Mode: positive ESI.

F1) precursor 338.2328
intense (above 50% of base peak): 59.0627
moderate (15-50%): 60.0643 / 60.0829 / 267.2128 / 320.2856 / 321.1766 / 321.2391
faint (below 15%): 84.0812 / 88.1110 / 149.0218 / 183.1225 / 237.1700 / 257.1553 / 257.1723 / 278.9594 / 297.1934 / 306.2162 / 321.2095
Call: Low-mass fragments fit 88.1110 C5H14N+, 84.0812 C5H10N+. No confident formula. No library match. Retention 1.2 min.

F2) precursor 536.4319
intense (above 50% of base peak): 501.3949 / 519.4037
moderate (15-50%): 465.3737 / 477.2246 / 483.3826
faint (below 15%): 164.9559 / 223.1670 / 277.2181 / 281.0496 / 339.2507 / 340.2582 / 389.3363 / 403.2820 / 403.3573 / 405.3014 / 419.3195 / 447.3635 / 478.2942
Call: Precursor loses NH3 to 519.4037, H2O + NH3 to 501.3949. No confident formula. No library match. Retention 1.4 min.

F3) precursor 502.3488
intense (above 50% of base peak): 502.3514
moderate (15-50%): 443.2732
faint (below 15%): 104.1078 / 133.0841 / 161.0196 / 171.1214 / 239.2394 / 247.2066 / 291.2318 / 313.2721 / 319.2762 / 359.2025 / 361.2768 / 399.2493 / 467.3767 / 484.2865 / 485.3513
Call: Precursor loses C3H9N to 443.2732. Low-mass fragments fit 104.1078 C5H14NO+. No confident formula. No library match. Retention 1.5 min.

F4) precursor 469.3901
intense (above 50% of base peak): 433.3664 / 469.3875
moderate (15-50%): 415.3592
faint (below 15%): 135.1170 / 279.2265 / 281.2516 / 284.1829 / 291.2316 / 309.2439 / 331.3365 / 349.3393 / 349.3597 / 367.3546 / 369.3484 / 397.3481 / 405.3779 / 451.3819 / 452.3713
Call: Ion C28H53O5+, likely [M+H]+ of C28H52O5; structure open. Estimated probability 0.85. Retention 1.5 min.
Peaks: 135.1170 = C10H15+ | 309.2439 = C19H33O3+ | 331.3365 = C24H43+ | 367.3546 = C24H47O2+ | 397.3481 = C28H45O+ (loss of H8O4) | 415.3592 = C28H47O2+ (loss of 3 H2O) | 433.3664 = C28H49O3+ (loss of 2 H2O) | 469.3875 = C28H53O5+ (precursor)

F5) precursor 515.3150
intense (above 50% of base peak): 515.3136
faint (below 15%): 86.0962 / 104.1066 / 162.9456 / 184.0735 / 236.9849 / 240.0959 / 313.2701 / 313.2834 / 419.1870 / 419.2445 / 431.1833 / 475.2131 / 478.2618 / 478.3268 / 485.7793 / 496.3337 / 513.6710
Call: Low-mass fragments fit 104.1066 C5H14NO+, 86.0962 C5H12N+. No confident formula. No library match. Retention 1.5 min.

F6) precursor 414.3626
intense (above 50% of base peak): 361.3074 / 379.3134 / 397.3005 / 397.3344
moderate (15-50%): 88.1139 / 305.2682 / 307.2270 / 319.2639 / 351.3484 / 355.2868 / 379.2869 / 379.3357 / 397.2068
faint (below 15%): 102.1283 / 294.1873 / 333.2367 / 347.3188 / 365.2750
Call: Precursor loses NH3 to 397.3344, C3H9N to 355.2868. Low-mass fragments fit 102.1283 C6H16N+. No confident formula. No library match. Retention 1.8 min.

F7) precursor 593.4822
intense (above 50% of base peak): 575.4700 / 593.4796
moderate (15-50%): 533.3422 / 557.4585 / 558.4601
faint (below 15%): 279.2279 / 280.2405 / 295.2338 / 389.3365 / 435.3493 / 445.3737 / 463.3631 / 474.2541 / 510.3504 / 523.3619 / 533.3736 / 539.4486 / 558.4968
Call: Best ion formula, uncertain: C36H65O6+. The call may need more than this one scan. Estimated probability 0.74. Retention 1.9 min.
Peaks: 435.3493 = C27H47O4+ | 539.4486 = C36H59O3+ (loss of 3 H2O) | 557.4585 = C36H61O4+ (loss of 2 H2O) | 558.4601 = C36H62O4+• | 575.4700 = C36H63O5+ (loss of H2O) | 593.4796 = C36H65O6+ (precursor)

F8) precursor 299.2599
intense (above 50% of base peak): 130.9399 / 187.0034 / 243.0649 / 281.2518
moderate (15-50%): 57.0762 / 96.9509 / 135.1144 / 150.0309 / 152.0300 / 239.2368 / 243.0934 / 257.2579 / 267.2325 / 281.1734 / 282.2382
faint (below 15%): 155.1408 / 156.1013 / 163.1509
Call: Best ion formula, uncertain: C18H35O3+. This ion alone may not settle the call. Retention 2.0 min.

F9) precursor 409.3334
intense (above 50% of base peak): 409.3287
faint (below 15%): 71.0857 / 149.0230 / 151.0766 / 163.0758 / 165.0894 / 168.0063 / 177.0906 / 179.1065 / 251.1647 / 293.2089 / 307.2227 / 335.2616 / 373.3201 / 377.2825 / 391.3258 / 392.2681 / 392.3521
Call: Low-mass fragments fit 71.0857 C5H11+. No confident formula. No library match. Retention 2.1 min.

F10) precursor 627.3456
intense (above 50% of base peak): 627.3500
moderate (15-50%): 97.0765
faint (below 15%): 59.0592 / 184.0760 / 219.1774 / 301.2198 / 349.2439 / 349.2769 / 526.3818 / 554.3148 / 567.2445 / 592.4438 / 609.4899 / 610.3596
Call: Low-mass fragments fit 97.0765 C5H9N2+, 59.0592 C2H7N2+. No confident formula. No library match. Retention 2.2 min.

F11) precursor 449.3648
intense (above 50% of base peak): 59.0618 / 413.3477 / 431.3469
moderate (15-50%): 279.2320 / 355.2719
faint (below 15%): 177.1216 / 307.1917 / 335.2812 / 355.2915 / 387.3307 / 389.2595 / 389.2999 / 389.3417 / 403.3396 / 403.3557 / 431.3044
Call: Best ion formula, uncertain: C28H49O4+. Retention 2.2 min.

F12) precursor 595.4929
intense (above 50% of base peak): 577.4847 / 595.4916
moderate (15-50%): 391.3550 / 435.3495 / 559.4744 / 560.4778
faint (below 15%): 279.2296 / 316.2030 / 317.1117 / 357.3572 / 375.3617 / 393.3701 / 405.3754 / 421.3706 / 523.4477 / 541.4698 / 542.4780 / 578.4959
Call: Ion C36H67O6+, likely [M+H]+ of C36H66O6; structure open. Estimated probability 0.85. Retention 2.4 min.
Peaks: 279.2296 = C18H31O2+ | 391.3550 = C26H47O2+ | 523.4477 = C36H59O2+ (loss of H8O4) | 559.4744 = C36H63O4+ (loss of 2 H2O) | 560.4778 = C36H64O4+• | 577.4847 = C36H65O5+ (loss of H2O) | 595.4916 = C36H67O6+ (precursor)

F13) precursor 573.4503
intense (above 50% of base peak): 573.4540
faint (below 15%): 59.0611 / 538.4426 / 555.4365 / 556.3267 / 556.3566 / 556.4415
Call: Precursor loses H2O to 555.4365. Low-mass fragments fit 59.0611 C2H7N2+. No confident formula. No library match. Retention 2.8 min.

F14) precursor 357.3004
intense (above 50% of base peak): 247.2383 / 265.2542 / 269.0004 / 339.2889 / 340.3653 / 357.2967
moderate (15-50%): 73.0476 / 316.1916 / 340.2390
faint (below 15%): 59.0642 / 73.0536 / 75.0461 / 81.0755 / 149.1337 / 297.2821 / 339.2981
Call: Ion formula C21H41O4+; adduct and structure open. Retention 2.9 min.

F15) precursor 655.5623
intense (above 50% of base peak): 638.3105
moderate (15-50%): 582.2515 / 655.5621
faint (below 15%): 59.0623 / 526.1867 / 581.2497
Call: Ion formula C38H75N2O6+; adduct and structure open. This ion alone may not settle the call. Much of the strong signal is not assigned to this ion. Retention 3.0 min.

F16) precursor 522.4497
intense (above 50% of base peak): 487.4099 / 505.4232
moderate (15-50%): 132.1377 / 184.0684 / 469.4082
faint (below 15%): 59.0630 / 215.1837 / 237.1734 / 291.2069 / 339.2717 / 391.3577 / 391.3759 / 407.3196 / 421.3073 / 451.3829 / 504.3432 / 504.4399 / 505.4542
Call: Precursor loses NH3 to 505.4232, H2O + NH3 to 487.4099. Low-mass fragments fit 132.1377 C7H18NO+. No confident formula. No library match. Retention 3.1 min.

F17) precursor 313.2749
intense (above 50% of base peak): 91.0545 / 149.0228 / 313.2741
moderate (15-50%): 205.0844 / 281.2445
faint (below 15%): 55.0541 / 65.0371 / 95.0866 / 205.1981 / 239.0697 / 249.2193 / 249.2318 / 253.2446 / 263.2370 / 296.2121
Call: Low-mass fragments fit 91.0545 C7H7+, 55.0541 C4H7+. No confident formula. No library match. Retention 3.1 min.

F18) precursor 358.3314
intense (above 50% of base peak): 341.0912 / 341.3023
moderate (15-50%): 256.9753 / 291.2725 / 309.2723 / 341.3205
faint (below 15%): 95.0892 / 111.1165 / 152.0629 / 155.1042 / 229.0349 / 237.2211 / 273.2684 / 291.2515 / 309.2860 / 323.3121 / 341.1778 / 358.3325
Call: Best ion formula, uncertain: C21H44NO3+. Much of the strong signal is not assigned to this ion. Retention 3.1 min.

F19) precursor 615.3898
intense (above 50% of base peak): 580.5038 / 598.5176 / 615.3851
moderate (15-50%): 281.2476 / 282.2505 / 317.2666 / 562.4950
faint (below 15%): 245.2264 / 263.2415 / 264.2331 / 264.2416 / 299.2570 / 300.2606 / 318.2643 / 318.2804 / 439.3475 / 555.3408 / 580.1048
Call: Ion formula C34H56NaO8+; adduct and structure open. This ion alone may not settle the call. Retention 3.2 min.

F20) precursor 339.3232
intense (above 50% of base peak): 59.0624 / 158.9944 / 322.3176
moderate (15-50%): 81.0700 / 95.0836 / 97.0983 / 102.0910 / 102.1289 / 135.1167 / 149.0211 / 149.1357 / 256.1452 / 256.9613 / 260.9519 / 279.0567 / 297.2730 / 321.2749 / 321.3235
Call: Low-mass fragments fit 135.1167 C10H15+, 81.0700 C6H9+. No confident formula. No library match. Retention 3.4 min.

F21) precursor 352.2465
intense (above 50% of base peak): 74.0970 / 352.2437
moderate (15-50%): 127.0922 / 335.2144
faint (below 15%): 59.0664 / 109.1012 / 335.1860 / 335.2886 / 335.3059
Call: Low-mass fragments fit 109.1012 C8H13+, 74.0970 C4H12N+. No confident formula. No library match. Retention 3.4 min.

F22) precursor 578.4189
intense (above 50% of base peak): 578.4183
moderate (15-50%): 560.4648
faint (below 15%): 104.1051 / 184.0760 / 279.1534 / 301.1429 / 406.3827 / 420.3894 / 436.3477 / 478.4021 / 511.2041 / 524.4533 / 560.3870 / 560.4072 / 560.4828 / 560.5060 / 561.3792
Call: Best ion formula, uncertain: C30H61NO7P+. Retention 3.4 min.

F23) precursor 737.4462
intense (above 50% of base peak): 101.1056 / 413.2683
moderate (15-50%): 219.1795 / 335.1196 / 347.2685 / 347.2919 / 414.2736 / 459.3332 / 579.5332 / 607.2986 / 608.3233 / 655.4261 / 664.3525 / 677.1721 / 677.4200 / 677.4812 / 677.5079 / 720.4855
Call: Precursor loses C2H4O2 to 677.4200. No confident formula. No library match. Retention 3.4 min.

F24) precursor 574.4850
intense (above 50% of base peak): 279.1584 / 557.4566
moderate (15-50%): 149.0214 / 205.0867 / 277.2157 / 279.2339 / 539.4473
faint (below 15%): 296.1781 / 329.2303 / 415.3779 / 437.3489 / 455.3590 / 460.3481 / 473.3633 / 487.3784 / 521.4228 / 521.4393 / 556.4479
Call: Precursor loses NH3 to 557.4566, H2O + NH3 to 539.4473. No confident formula. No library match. Retention 3.5 min.

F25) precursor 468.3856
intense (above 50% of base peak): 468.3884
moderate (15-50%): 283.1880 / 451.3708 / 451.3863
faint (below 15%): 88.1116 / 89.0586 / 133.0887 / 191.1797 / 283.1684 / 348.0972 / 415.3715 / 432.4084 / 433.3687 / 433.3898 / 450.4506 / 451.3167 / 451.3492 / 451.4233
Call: Precursor loses HCl to 432.4084. Low-mass fragments fit 89.0586 C4H9O2+, 88.1116 C5H14N+. No confident formula. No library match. Retention 3.7 min.

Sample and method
Run type: pooled QC
Method: positive mode QTOF lipidomics
Data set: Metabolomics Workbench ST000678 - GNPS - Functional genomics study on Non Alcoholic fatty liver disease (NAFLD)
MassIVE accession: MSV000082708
